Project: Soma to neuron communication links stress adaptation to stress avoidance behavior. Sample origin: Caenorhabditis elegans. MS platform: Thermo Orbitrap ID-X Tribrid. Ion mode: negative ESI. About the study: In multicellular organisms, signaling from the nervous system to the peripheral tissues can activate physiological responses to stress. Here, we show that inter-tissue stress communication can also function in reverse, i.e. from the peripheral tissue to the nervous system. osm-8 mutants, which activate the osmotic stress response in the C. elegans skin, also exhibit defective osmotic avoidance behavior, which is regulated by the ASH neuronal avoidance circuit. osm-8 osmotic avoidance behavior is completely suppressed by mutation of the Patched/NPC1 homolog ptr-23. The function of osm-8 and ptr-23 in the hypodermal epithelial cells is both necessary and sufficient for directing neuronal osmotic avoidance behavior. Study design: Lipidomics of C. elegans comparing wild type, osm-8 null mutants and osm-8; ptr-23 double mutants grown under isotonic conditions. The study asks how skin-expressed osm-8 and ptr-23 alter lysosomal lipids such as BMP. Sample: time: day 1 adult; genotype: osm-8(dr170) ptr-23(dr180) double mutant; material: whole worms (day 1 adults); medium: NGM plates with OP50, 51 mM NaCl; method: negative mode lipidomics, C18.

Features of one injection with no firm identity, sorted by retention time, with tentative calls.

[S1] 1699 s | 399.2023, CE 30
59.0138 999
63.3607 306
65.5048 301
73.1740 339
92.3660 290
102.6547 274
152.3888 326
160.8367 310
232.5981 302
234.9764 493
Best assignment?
Ion formula probably C20H31O8-. This scan alone may not settle the call. Some main peaks are unassigned, so the spectrum may be mixed. The spectrum may be mixed.

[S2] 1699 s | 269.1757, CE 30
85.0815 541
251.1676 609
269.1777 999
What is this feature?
Ion formula probably C15H25O4-. This scan alone may not settle the call. The spectrum may be mixed.

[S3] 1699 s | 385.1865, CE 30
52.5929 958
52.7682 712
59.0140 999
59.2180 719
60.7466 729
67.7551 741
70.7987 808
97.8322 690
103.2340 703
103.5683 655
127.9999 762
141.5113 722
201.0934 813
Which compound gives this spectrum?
Ion formula probably C19H29O8-. This scan alone may not settle the call. Some main peaks are unassigned, so the spectrum may be mixed. The spectrum may be mixed.

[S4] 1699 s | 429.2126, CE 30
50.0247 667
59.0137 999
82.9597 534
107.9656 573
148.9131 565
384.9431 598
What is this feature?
Ion formula probably C21H33O9-. This scan alone may not settle the call. Some main peaks are unassigned, so the spectrum may be mixed. The spectrum may be mixed.

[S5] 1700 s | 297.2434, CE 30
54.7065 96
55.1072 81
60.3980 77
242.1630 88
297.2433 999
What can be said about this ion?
The ion is C18H33O3-. This scan alone may not settle the call. The spectrum may be mixed.

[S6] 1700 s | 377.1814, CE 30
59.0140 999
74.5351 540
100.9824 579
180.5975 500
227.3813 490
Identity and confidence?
Ion formula probably C17H29O9-. This scan alone may not settle the call. Some main peaks are unassigned, so the spectrum may be mixed. The spectrum may be mixed.

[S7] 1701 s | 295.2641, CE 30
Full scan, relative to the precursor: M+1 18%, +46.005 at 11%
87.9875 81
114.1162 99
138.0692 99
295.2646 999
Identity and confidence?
Ion formula probably C19H35O2-. This scan alone may not settle the call.

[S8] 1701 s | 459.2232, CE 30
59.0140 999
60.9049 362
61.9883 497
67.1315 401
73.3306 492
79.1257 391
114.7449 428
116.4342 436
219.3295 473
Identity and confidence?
Ion formula probably C22H35O10-. Some main peaks are unassigned, so the spectrum may be mixed. The spectrum may be mixed.

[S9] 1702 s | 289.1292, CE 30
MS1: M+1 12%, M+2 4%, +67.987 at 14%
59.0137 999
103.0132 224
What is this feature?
The ion is C13H21O7-. This scan alone may not settle the call. Confidence 0.90.
Peaks:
  59.0137 = C2H3O2-

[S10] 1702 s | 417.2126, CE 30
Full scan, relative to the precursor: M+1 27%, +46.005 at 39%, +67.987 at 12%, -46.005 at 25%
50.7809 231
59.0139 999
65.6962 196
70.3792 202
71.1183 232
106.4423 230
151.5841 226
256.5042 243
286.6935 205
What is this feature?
The ion is C20H33O9-. This scan alone may not settle the call. Some main peaks are unassigned, so the spectrum may be mixed.

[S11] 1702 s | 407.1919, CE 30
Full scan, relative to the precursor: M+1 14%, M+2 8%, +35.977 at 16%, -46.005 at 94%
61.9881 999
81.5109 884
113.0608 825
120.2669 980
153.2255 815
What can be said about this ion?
Ion formula probably C18H31O10-. This scan alone may not settle the call. Some main peaks are unassigned, so the spectrum may be mixed.

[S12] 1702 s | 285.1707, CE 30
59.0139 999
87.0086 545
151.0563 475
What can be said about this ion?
Ion formula probably C15H25O5-. Confidence 0.86. The spectrum may be mixed.
Peaks:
  59.0139 = C2H3O2-
  87.0086 = C3H3O3-

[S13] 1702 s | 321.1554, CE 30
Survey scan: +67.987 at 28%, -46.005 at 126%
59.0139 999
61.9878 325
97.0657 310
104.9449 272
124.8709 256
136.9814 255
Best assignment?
The ion is C14H25O8-. This scan alone may not settle the call. Confidence 0.97.
Peaks:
  59.0139 = C2H3O2-
  97.0657 = C6H9O-

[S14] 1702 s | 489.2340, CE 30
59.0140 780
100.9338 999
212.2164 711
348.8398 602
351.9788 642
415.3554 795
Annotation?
Ion formula probably C23H37O11-. Another ion of the same compound would help confirm this. Some main peaks are unassigned, so the spectrum may be mixed. The spectrum may be mixed.

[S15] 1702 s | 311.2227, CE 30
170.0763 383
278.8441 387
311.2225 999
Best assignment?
Ion formula probably C18H31O4-. This scan alone may not settle the call. The spectrum may be mixed.

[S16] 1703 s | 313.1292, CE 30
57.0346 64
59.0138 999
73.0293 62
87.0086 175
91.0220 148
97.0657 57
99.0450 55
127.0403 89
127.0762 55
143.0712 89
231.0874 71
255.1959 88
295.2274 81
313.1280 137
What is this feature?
Ion formula probably C15H21O7-. This scan alone may not settle the call. Confidence 0.83. The spectrum may be mixed.
Peaks:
  57.0346 = C3H5O-
  59.0138 = C2H3O2-
  73.0293 = C3H5O2-
  87.0086 = C3H3O3-
  97.0657 = C6H9O-
  99.0450 = C5H7O2-
  127.0403 = C6H7O3-
  127.0762 = C7H11O2-
  143.0712 = C7H11O3-
  231.0874 = C10H15O6- (C5H6O lost)
  313.1280 = C15H21O7- (precursor)

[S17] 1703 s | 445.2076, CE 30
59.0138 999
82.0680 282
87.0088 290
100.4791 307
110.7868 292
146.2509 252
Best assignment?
Ion formula probably C21H33O10-. Another ion of the same compound would help confirm this. Confidence 0.81. The spectrum may be mixed.
Peaks:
  59.0138 = C2H3O2-
  87.0088 = C3H3O3-

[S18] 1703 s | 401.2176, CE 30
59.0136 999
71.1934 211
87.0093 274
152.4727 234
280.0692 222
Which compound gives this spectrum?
The ion is C20H33O8-. Confidence 0.98. The spectrum may be mixed.
Peaks:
  59.0136 = C2H3O2-
  87.0093 = C3H3O3-

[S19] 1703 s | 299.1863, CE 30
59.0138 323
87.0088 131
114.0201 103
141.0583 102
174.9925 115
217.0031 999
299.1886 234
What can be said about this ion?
Ion formula probably C16H27O5-. Another ion of the same compound would help confirm this. Some main peaks are unassigned, so the spectrum may be mixed. The spectrum may be mixed.

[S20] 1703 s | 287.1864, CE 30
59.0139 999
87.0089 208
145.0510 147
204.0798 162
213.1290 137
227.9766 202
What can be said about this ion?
The ion is C15H27O5-. This scan alone may not settle the call. Confidence 0.96. The spectrum may be mixed.
Peaks:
  59.0139 = C2H3O2-
  87.0089 = C3H3O3-
  145.0510 = C6H9O4-

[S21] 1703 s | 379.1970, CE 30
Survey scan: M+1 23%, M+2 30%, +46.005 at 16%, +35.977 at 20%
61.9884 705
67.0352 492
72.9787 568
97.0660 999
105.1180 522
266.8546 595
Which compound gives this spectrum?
The ion is C17H31O9-. Another ion of the same compound would help confirm this. Some main peaks are unassigned, so the spectrum may be mixed.

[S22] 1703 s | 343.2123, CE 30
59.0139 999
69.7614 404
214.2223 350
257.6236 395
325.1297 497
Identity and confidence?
The ion is C18H31O6-. Some main peaks are unassigned, so the spectrum may be mixed. The spectrum may be mixed.

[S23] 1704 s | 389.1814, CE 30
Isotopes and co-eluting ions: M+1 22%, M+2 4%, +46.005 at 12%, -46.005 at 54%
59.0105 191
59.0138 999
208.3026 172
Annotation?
Ion formula probably C18H29O9-. Confidence 0.66.
Peaks:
  59.0138 = C2H3O2-

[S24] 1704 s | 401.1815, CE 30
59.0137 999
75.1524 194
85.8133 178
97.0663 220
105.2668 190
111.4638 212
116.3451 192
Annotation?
The ion is C19H29O9-. Confidence 0.98. The spectrum may be mixed.
Peaks:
  59.0137 = C2H3O2-
  97.0663 = C6H9O-

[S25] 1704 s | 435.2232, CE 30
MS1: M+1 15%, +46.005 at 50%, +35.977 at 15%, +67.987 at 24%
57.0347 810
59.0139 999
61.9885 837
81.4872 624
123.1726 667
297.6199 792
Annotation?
Ion formula probably C20H35O10-. This scan alone may not settle the call. Some main peaks are unassigned, so the spectrum may be mixed.

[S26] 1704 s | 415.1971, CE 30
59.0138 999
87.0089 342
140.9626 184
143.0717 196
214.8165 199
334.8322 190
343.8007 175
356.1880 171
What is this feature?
The ion is C20H31O9-. This scan alone may not settle the call. Confidence 0.94. The spectrum may be mixed.
Peaks:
  59.0138 = C2H3O2-
  87.0089 = C3H3O3-
  143.0717 = C7H11O3-

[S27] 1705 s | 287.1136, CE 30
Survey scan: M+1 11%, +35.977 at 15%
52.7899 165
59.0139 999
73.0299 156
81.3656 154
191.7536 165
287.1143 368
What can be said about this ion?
Ion formula probably C13H19O7-. Confidence 0.74.
Peaks:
  59.0139 = C2H3O2-
  73.0299 = C3H5O2-
  287.1143 = C13H19O7- (precursor)

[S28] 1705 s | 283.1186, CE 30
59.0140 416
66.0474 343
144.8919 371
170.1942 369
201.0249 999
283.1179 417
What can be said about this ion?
Ion formula probably C14H19O6-. This scan alone may not settle the call. The spectrum may be mixed.

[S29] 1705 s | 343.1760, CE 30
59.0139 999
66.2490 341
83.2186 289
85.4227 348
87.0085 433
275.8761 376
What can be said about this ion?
The ion is C17H27O7-. Confidence 0.96. The spectrum may be mixed.
Peaks:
  59.0139 = C2H3O2-
  87.0085 = C3H3O3-
